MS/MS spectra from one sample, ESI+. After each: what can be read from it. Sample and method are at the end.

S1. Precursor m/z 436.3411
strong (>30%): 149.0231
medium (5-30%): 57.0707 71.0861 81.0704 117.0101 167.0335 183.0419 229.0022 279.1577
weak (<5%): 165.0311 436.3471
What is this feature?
Ion C26H46NO4+, likely [M+NH4]+ of C26H42O4; structure open. Confidence 0.89. Observed at 7.1 min.
Fragment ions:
57.0707 = C4H9+
71.0861 = C5H11+
81.0704 = C6H9+
149.0231 = C8H5O3+
167.0335 = C8H7O4+
436.3471 = C26H46NO4+ (precursor)
Candidates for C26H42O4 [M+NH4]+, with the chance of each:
0.11 Dinonyl phthalate, CCCCCCCCCOC(=O)c1ccccc1C(=O)OCCCCCCCCC
0.05 Octyl decyl phthalate, CCCCCCCCCCOC(=O)c1ccccc1C(=O)OCCCCCCCC
0.04 1-O-heptyl 2-O-undecyl benzene-1,2-dicarboxylate, CCCCCCCCCCCOC(=O)c1ccccc1C(=O)OCCCCCCC
0.03 bis(2-ethylheptyl) benzene-1,2-dicarboxylate, CCCCCC(CC)COC(=O)c1ccccc1C(=O)OCC(CC)CCCCC
0.77 something else

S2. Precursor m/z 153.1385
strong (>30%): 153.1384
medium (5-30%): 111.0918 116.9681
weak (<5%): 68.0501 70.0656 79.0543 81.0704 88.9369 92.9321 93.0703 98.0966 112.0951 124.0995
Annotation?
Ion formula C9H17N2+; adduct and structure open. Observed at 7.2 min.

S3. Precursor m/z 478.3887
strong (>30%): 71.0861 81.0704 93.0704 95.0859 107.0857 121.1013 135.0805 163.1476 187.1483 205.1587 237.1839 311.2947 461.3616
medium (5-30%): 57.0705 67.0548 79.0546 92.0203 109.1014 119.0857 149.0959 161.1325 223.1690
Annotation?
Tentative composition C29H52NO4+. Confidence 0.52. Observed at 7.2 min.
Fragment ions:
57.0705 = C4H9+
67.0548 = C5H7+
71.0861 = C5H11+
79.0546 = C6H7+
81.0704 = C6H9+
93.0704 = C7H9+
95.0859 = C7H11+
107.0857 = C8H11+
109.1014 = C8H13+
119.0857 = C9H11+
121.1013 = C9H13+
135.0805 = C9H11O+
149.0959 = C10H13O+
161.1325 = C12H17+
163.1476 = C12H19+
187.1483 = C14H19+
205.1587 = C14H21O+
223.1690 = C14H23O2+
311.2947 = C20H39O2+

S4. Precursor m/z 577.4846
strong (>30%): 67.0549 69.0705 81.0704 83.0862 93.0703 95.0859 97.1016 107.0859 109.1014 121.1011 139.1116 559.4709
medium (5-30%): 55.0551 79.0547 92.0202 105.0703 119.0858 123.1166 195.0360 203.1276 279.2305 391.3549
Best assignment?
Tentatively the lipid FA 36:3;O4 (C36H66O6, [M+H-H2O]+). Confidence 0.66. Observed at 7.1 min.
Fragment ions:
55.0551 = C4H7+
67.0549 = C5H7+
69.0705 = C5H9+
79.0547 = C6H7+
81.0704 = C6H9+
83.0862 = C6H11+
93.0703 = C7H9+
95.0859 = C7H11+
97.1016 = C7H13+
105.0703 = C8H9+
107.0859 = C8H11+
109.1014 = C8H13+
119.0858 = C9H11+
121.1011 = C9H13+
123.1166 = C9H15+
139.1116 = C9H15O+
203.1276 = C10H19O4+

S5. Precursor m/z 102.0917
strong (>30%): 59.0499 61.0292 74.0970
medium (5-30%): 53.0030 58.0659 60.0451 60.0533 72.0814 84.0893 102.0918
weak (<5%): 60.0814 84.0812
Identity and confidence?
Tentative composition C5H12NO+. Confidence 0.90. Observed at 7.2 min.
Fragment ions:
58.0659 = C3H8N+ loss of C2H4O
59.0499 = C3H7O+ loss of C2H5N
60.0451 = C2H6NO+ loss of C3H6
60.0814 = C3H10N+ loss of C2H2O
72.0814 = C4H10N+ loss of CH2O
74.0970 = C4H12N+ loss of CO
102.0918 = C5H12NO+ (precursor)

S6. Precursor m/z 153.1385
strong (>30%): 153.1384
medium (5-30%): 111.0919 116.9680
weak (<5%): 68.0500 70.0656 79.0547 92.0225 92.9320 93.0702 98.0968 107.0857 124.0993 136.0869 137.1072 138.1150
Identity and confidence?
Ion formula C9H17N2+; adduct and structure open. Confidence 0.99. Observed at 7.0 min.
Fragment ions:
68.0500 = C4H6N+ loss of C5H11N
70.0656 = C4H8N+ loss of C5H9N
79.0547 = C6H7+ loss of C3H10N2
93.0702 = C7H9+ loss of C2H8N2
98.0968 = C6H12N+ loss of C3H5N
107.0857 = C8H11+ loss of CH6N2
111.0919 = C6H11N2+ loss of C3H6
137.1072 = C8H13N2+ loss of CH4
153.1384 = C9H17N2+ (precursor)

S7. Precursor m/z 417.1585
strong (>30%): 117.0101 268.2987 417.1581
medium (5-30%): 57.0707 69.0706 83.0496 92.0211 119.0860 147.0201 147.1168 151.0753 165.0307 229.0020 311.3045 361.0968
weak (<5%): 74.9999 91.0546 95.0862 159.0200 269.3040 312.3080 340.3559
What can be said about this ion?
Ion C19H31O6P2+, likely [M+H]+ of C19H30O6P2; structure open. Confidence 0.74. Observed at 7.1 min.
Fragment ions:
57.0707 = C4H9+
69.0706 = C5H9+
83.0496 = C5H7O+
119.0860 = C9H11+
147.0201 = C5H8O3P+
147.1168 = C11H15+
151.0753 = C9H11O2+
159.0200 = C6H8O3P+
361.0968 = C15H23O6P2+ loss of C4H8
417.1581 = C19H31O6P2+ (precursor)
Candidates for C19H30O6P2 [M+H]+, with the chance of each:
0.42 CC(C)(C)c1ccc(OP2OCC3(COP(O)OC3)CO2)c(C(C)(C)C)c1
0.03 CCCCOP1OCC2(CO1)COP(Oc1ccc(C(C)(C)C)cc1)OC2 (in silico)
0.55 something else

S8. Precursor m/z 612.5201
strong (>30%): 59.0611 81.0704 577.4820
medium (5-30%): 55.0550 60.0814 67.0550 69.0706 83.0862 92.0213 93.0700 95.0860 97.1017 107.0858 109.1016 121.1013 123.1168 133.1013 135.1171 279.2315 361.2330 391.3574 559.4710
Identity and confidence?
Tentative composition C36H70NO6+. Observed at 7.0 min.

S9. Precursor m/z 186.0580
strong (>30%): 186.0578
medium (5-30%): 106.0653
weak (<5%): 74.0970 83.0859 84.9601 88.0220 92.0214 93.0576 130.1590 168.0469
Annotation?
Tentative composition C8H12NO2S+. Confidence 0.62. Observed at 7.2 min.
Fragment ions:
83.0859 = C6H11+
88.0220 = C3H6NS+ loss of C5H6O2
93.0576 = C6H7N+•
106.0653 = C7H8N+ loss of CH4O2S
186.0578 = C8H12NO2S+ (precursor)

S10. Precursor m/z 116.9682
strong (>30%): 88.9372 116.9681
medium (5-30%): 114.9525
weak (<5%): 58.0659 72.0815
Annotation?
Likely inorganic or metal-containing ion. Confidence 0.80. Observed at 7.2 min.

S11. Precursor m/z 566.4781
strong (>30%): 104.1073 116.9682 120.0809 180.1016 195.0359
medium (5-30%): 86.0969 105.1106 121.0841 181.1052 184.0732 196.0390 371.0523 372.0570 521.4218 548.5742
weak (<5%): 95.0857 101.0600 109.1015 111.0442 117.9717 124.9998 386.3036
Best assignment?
Tentative composition C34H64NO5+. The call may need more than this one scan. Confidence 0.68. Observed at 7.2 min.
Fragment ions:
86.0969 = C5H12N+
101.0600 = C5H9O2+
104.1073 = C5H14NO+
120.0809 = C8H10N+
180.1016 = C10H14NO2+
184.0732 = C9H12O4+•
521.4218 = C32H57O5+ loss of C2H7N

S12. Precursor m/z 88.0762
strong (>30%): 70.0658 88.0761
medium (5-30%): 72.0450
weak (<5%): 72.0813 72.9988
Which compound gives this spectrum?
Ion C4H10NO+, likely [M+H]+ of C4H9NO; structure open. Confidence 0.83. Observed at 7.1 min.
Fragment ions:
70.0658 = C4H8N+ loss of H2O
72.0450 = C3H6NO+ loss of CH4
88.0761 = C4H10NO+ (precursor)

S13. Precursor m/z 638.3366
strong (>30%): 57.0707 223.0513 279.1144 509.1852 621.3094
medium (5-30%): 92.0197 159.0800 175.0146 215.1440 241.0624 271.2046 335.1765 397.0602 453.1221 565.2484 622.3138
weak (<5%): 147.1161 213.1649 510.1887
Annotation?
Ion formula C33H54NO7P2+; adduct and structure open. Observed at 7.1 min.

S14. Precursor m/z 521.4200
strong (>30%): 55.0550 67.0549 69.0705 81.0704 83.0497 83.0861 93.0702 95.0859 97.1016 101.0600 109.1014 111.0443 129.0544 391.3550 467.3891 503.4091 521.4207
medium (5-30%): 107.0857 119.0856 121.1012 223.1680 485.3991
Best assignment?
Tentative composition C32H57O5+. This ion alone may not settle the call. Confidence 0.54. Observed at 7.0 min.
Fragment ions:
55.0550 = C4H7+
67.0549 = C5H7+
69.0705 = C5H9+
81.0704 = C6H9+
83.0497 = C5H7O+
83.0861 = C6H11+
93.0702 = C7H9+
95.0859 = C7H11+
97.1016 = C7H13+
101.0600 = C5H9O2+
107.0857 = C8H11+
109.1014 = C8H13+
111.0443 = C6H7O2+
119.0856 = C9H11+
121.1012 = C9H13+
129.0544 = C6H9O3+
467.3891 = C32H51O2+ loss of 3 H2O
485.3991 = C32H53O3+ loss of 2 H2O
521.4207 = C32H57O5+ (precursor)

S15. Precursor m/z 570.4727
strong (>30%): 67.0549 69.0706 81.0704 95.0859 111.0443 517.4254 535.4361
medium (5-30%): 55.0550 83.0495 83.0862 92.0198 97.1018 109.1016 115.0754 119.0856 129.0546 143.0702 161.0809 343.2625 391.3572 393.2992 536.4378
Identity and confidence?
Ranked ion formulas (unconfirmed): C33H64NO6+ (69% of fragment height). Under C33H64NO6+: fragments: 535.4361 C33H59O5+, 517.4254 C33H57O4+, 391.3572 C26H47O2+, 161.0809 C7H13O4+, 143.0702 C7H11O3+, 129.0546 C6H9O3+, 119.0856 C9H11+, 115.0754 C6H11O2+, 111.0443 C6H7O2+, 109.1016 C8H13+, 97.1018 C7H13+, 95.0859 C7H11+, 83.0862 C6H11+, 83.0495 C5H7O+, 81.0704 C6H9+, 69.0706 C5H9+, 67.0549 C5H7+, 55.0550 C4H7+. Observed at 7.0 min.

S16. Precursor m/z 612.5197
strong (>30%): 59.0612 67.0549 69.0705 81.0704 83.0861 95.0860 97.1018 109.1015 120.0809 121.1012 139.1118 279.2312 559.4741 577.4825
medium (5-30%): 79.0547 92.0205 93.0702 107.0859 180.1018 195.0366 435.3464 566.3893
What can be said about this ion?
Tentative composition C36H70NO6+. Confidence 0.53. Observed at 7.2 min.
Fragment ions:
67.0549 = C5H7+
69.0705 = C5H9+
79.0547 = C6H7+
81.0704 = C6H9+
83.0861 = C6H11+
93.0702 = C7H9+
95.0860 = C7H11+
97.1018 = C7H13+
107.0859 = C8H11+
109.1015 = C8H13+
121.1012 = C9H13+
139.1118 = C9H15O+
180.1018 = C10H14NO2+
559.4741 = C36H63O4+ loss of 2 H2O + NH3
577.4825 = C36H65O5+ loss of H2O + NH3

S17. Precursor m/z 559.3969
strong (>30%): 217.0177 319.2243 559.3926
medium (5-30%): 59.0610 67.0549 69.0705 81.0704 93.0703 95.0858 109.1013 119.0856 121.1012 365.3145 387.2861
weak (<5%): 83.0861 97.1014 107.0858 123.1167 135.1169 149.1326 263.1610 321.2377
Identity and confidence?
Fragments with one fitting formula: 121.1012 C9H13+, 119.0856 C9H11+, 109.1013 C8H13+, 95.0858 C7H11+, 93.0703 C7H9+, 81.0704 C6H9+, 69.0705 C5H9+, 67.0549 C5H7+, 59.0610 C2H7N2+. Observed at 7.0 min.

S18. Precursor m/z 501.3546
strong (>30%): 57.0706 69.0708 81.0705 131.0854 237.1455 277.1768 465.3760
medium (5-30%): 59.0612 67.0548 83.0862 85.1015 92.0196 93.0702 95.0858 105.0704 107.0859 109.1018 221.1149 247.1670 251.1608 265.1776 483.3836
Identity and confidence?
Tentative composition C29H50NaO5+. This ion alone may not settle the call. Confidence 0.53. Observed at 7.0 min.
Fragment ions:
57.0706 = C4H9+
67.0548 = C5H7+
69.0708 = C5H9+
81.0705 = C6H9+
83.0862 = C6H11+
85.1015 = C6H13+
93.0702 = C7H9+
95.0858 = C7H11+
105.0704 = C8H9+
107.0859 = C8H11+
109.1018 = C8H13+
131.0854 = C10H11+
221.1149 = C11H18NaO3+
247.1670 = C14H24NaO2+
265.1776 = C14H26NaO3+

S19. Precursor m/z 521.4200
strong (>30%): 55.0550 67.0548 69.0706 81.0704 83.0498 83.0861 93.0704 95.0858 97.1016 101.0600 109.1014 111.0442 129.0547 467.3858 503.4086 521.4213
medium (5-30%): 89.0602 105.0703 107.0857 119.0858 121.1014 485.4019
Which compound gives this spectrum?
Tentative composition C32H57O5+. The call may need more than this one scan. Confidence 0.60. Observed at 7.2 min.
Fragment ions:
55.0550 = C4H7+
67.0548 = C5H7+
69.0706 = C5H9+
81.0704 = C6H9+
83.0498 = C5H7O+
83.0861 = C6H11+
93.0704 = C7H9+
95.0858 = C7H11+
97.1016 = C7H13+
101.0600 = C5H9O2+
105.0703 = C8H9+
107.0857 = C8H11+
109.1014 = C8H13+
111.0442 = C6H7O2+
119.0858 = C9H11+
121.1014 = C9H13+
129.0547 = C6H9O3+
521.4213 = C32H57O5+ (precursor)

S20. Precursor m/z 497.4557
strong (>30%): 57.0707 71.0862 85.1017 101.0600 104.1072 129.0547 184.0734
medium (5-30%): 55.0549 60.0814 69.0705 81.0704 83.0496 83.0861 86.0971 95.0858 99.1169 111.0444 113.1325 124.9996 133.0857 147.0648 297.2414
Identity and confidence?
Fragments with one fitting formula: 129.0547 C6H9O3+, 113.1325 C8H17+, 111.0444 C6H7O2+, 104.1072 C5H14NO+, 101.0600 C5H9O2+, 99.1169 C7H15+, 95.0858 C7H11+, 86.0971 C5H12N+, 85.1017 C6H13+, 83.0861 C6H11+, 83.0496 C5H7O+, 81.0704 C6H9+, 71.0862 C5H11+, 69.0705 C5H9+. Commonly read as 104.1072 (choline), though other structures fit. Observed at 7.2 min.

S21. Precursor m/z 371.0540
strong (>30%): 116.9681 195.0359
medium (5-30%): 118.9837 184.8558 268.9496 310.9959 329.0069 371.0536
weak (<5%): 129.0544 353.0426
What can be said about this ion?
Likely metal adduct ion. Confidence 0.78. Observed at 7.2 min.

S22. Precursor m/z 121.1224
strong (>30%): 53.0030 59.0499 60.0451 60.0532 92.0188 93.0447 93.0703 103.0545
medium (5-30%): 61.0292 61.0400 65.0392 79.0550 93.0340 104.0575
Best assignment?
No confident match or formula. Observed at 7.1 min.

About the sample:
Species: Homo sapiens
Instrument: Q-Exactive MS
Study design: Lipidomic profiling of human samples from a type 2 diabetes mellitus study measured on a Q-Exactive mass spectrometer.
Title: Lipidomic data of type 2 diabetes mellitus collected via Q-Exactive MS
